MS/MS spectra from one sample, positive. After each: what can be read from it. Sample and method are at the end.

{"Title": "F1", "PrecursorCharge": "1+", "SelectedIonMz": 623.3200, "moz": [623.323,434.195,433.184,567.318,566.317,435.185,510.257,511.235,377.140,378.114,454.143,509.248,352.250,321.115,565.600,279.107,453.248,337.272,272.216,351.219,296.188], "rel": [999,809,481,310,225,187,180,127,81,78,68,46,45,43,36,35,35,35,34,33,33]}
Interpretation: Ion formula probably C33H51O7P2+. The selected precursor is its M+2 isotope peak. RT = 52.1 min

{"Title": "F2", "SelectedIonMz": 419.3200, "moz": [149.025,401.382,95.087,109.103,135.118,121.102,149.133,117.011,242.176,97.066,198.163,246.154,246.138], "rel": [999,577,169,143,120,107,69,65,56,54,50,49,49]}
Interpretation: Ion formula probably C26H43O4+. A better scan would help confirm this. Confidence 0.61. RT = 52.5 min.
Peaks: 149.133: C11H17+; 149.025: C8H5O3+; 135.118: C10H15+; 121.102: C9H13+; 109.103: C8H13+; 97.066: C6H9O+; 95.087: C7H11+

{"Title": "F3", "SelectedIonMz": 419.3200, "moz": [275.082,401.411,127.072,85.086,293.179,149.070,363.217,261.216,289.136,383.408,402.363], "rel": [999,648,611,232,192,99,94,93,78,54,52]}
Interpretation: Ion formula probably C26H43O4+. A better scan would help confirm this. Much of the strong signal is not assigned to this ion. RT = 52.5 min

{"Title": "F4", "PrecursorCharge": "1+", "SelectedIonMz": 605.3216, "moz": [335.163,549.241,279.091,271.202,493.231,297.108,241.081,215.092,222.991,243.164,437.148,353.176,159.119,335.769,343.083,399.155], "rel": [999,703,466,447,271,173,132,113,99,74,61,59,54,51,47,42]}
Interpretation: Composition C33H51O6P2+; not identified further. A better scan would help confirm this. RT = 52.6 min

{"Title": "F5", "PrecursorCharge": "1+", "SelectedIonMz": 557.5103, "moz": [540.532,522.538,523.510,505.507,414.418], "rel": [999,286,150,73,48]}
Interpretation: Composition C36H65N2O2+; not identified further. A better scan would help confirm this. Much of the strong signal is not assigned to this ion. RT = 52.9 min

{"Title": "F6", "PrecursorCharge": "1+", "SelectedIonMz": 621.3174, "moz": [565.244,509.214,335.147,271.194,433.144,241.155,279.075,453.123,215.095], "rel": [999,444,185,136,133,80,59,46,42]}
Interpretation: Composition C33H51O7P2+; not identified further. A better scan would help confirm this. RT = 52.9 min

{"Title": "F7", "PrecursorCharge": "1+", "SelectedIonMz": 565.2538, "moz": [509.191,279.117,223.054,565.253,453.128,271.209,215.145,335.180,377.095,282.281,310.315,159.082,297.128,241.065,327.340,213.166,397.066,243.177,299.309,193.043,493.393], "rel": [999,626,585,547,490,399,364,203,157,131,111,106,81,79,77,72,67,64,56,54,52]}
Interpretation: Ion formula probably C29H43O7P2+. Confidence 0.58. RT = 53.1 min.
Peaks: 565.253: precursor; 509.191: C25H35O7P2+ (loss of C4H8); 453.128: C21H27O7P2+; 397.066: C17H19O7P2+; 377.095: C15H23O7P2+; 271.209: C19H27O+; 243.177: C17H23O+; 215.145: C15H19O+; 213.166: C16H21+; 159.082: C11H11O+

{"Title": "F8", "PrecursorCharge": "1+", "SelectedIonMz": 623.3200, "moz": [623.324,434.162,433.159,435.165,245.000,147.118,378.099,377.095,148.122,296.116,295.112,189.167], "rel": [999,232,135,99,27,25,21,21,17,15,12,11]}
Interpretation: Ion formula probably C33H51O7P2+. The selected precursor is its M+2 isotope peak. Confidence 0.55. RT = 53.1 min

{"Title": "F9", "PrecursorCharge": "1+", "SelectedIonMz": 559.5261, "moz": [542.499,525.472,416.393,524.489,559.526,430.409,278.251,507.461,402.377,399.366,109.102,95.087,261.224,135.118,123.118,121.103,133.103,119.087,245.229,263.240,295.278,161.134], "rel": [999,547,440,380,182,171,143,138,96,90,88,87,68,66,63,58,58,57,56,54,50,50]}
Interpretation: Ion formula probably C36H67N2O2+. Confidence 0.81. RT = 53.2 min.
Peaks: 559.526: precursor; 542.499: C36H64NO2+ (loss of NH3); 524.489: C36H62NO+ (loss of H2O + NH3); 430.409: C29H52NO+; 416.393: C28H50NO+; 402.377: C27H48NO+; 399.366: C28H47O+; 295.278: C18H35N2O+; 278.251: C18H32NO+; 263.240: C18H31O+; 261.224: C18H29O+; 245.229: C18H29+; 161.134: C12H17+; 135.118: C10H15+; 133.103: C10H13+; 123.118: C9H15+; 121.103: C9H13+; 119.087: C9H11+; 109.102: C8H13+; 95.087: C7H11+

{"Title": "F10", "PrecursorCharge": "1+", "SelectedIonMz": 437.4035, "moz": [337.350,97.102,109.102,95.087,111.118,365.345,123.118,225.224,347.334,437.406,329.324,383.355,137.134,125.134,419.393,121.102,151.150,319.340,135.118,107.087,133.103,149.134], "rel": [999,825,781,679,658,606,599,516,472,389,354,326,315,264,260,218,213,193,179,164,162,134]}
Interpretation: Ion formula probably C28H53O3+. Confidence 0.72. RT = 53.2 min.
Peaks: 437.406: precursor; 419.393: C28H51O2+ (loss of H2O); 383.355: C24H47O3+ (loss of C4H6); 365.345: C24H45O2+ (loss of C4H8O); 347.334: C24H43O+ (loss of C4H10O2); 337.350: C23H45O+; 319.340: C23H43+; 225.224: C15H29O+; 151.150: C11H19+; 149.134: C11H17+; 137.134: C10H17+; 135.118: C10H15+; 133.103: C10H13+; 125.134: C9H17+; 123.118: C9H15+; 121.102: C9H13+; 111.118: C8H15+; 109.102: C8H13+; 107.087: C8H11+; 97.102: C7H13+; 95.087: C7H11+

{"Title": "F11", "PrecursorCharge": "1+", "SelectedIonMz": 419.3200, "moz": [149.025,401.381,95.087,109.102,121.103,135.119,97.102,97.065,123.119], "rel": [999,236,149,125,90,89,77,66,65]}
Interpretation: Ion formula probably C26H43O4+. A better scan would help confirm this. Confidence 0.59. RT = 53.5 min.
Peaks: 149.025: C8H5O3+; 135.119: C10H15+; 123.119: C9H15+; 121.103: C9H13+; 109.102: C8H13+; 97.102: C7H13+; 97.065: C6H9O+; 95.087: C7H11+

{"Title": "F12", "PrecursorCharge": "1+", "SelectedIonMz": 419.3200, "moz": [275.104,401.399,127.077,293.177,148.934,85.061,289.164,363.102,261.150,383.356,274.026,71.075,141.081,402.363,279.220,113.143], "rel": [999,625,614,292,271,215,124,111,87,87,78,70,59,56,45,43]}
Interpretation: Ion formula probably C26H43O4+. A better scan would help confirm this. Much of the strong signal is not assigned to this ion. RT = 53.5 min

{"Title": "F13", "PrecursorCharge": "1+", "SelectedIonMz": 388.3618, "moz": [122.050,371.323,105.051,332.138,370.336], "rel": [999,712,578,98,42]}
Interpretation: Composition C26H46NO+; not identified further. A better scan would help confirm this. Much of the strong signal is not assigned to this ion. RT = 53.6 min

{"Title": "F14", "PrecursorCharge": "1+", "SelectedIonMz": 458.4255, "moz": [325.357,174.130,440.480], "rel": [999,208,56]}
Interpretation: Ion formula probably C27H56NO4+. A better scan would help confirm this. RT = 53.6 min

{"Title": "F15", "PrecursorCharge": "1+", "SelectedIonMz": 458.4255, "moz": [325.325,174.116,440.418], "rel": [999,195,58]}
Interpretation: Ion formula probably C27H56NO4+. A better scan would help confirm this. Much of the strong signal is not assigned to this ion. RT = 53.6 min

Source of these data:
Sample origin: Mus musculus
Instrument: LTQ Orbitrap Velos
Preparation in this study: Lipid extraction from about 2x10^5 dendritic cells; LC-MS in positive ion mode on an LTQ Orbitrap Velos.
Method: lipidomics, positive mode, LTQ Orbitrap Velos
Material: dendritic cells
Treatment: untreated
Time: 0 h
Project: Mouse dendritic cell lipidome response to wild-type West Nile virus (WNV-NY)
